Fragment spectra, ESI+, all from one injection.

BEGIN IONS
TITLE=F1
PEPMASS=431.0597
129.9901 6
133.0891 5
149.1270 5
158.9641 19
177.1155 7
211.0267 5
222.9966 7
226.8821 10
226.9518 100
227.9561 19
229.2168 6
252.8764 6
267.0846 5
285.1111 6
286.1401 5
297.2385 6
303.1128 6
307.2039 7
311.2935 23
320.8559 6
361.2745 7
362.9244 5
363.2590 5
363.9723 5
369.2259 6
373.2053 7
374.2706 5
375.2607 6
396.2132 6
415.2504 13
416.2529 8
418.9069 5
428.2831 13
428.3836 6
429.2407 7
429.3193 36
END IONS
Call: Reads as inorganic or metal-containing ion. A better scan would help confirm this. Estimated probability 0.67. Eluted at 629 s.

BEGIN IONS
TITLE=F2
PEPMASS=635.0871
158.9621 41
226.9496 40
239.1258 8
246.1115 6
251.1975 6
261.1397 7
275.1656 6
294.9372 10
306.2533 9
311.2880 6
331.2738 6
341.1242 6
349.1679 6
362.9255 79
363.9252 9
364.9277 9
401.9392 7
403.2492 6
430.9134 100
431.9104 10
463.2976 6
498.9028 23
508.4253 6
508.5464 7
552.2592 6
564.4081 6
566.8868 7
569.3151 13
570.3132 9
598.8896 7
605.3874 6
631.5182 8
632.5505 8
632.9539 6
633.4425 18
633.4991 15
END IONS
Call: Reads as inorganic or metal-containing ion. A better scan would help confirm this. Estimated probability 0.69. Eluted at 725 s.

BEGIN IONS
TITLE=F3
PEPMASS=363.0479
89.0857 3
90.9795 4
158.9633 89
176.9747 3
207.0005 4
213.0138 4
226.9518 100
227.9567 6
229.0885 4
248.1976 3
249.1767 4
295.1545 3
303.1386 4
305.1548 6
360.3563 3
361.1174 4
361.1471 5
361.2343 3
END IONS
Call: Reads as inorganic or metal-containing ion. Estimated probability 0.80. Eluted at 747 s.

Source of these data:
Sample origin: Cyanobacteria
Mass spectrometer: maXis
Preparation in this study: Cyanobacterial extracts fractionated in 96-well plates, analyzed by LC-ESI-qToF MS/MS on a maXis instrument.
Run details: method: LC-ESI-qToF MS/MS, maXis
Data set: Cyanobacteria
Repository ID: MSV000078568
